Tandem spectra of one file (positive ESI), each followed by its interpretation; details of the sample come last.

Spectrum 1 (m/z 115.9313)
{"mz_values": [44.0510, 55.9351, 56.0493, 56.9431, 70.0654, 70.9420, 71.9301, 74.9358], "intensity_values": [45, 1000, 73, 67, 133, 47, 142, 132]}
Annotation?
Likely inorganic or metal-containing ion.

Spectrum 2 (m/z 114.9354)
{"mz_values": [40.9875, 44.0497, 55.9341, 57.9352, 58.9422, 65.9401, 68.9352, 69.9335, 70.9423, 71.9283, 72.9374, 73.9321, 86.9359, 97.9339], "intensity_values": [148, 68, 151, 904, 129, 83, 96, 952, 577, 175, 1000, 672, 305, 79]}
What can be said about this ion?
Likely inorganic or metal-containing ion.

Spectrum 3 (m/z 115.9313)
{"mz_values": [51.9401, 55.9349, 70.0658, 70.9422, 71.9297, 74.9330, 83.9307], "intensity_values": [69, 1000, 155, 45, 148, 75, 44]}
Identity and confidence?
Likely inorganic or metal-containing ion.

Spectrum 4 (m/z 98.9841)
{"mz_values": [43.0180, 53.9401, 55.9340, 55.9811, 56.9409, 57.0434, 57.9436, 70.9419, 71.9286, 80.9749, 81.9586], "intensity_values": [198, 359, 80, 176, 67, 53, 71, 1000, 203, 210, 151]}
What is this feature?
Likely inorganic or metal-containing ion.

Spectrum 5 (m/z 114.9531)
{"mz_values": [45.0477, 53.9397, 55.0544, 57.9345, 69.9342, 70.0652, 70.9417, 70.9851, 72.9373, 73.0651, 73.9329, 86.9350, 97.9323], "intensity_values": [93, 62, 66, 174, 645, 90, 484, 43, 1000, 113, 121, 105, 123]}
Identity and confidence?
Likely inorganic or metal-containing ion.

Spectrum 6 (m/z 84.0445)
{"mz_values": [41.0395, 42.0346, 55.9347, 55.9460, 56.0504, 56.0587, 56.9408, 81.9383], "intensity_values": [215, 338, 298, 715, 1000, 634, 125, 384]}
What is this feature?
Neutral losses: CO to 56.0504, C2H2O to 42.0346, HNCO to 41.0395. Best ion formula, uncertain: C4H6NO+. This spectrum alone may not be enough to confirm it. Some main peaks are unassigned, so the spectrum may be mixed.

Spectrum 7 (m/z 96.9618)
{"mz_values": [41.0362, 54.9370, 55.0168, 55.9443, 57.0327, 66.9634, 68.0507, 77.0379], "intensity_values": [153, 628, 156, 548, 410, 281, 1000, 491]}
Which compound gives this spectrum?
Unassigned.

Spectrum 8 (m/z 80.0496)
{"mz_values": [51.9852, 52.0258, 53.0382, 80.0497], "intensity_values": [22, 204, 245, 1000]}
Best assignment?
Neutral losses: HCN to 53.0382. Best ion formula, uncertain: C5H6N+.

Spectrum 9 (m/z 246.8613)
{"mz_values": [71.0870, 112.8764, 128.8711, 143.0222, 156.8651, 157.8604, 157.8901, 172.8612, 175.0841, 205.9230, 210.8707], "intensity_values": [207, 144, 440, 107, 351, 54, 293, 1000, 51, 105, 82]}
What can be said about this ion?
Likely inorganic or metal-containing ion.

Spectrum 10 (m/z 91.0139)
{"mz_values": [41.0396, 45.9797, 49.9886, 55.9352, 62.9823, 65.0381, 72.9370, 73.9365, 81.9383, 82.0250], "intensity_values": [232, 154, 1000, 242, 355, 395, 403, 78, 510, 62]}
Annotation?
Likely inorganic or metal-containing ion.

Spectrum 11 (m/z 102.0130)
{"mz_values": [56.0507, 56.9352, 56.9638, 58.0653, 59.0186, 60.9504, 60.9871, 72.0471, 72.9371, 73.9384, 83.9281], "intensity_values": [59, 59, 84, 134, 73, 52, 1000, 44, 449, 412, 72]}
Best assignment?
Likely inorganic or metal-containing ion.

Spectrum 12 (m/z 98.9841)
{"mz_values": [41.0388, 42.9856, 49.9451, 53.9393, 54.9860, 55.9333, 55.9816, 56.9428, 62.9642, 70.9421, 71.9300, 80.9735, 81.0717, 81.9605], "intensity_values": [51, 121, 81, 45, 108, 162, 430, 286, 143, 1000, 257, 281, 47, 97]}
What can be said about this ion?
Likely inorganic or metal-containing ion.

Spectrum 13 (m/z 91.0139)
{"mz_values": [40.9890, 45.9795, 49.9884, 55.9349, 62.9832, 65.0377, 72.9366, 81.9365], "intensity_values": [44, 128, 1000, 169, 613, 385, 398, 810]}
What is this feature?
Likely inorganic or metal-containing ion.

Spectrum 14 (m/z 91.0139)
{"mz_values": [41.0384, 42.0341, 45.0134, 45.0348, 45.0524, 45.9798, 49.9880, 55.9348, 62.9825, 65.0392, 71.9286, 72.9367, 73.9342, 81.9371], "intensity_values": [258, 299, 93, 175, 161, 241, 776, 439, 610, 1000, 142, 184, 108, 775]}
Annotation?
Likely inorganic or metal-containing ion.

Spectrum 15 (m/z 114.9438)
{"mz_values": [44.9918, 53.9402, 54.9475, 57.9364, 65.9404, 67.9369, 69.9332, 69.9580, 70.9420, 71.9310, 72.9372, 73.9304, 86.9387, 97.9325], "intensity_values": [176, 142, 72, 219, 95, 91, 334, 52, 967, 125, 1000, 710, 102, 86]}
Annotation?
Likely inorganic or metal-containing ion.

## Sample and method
Species: Homo sapiens
Acquired on: 6545 Q-TOF LC/MS
Dataset: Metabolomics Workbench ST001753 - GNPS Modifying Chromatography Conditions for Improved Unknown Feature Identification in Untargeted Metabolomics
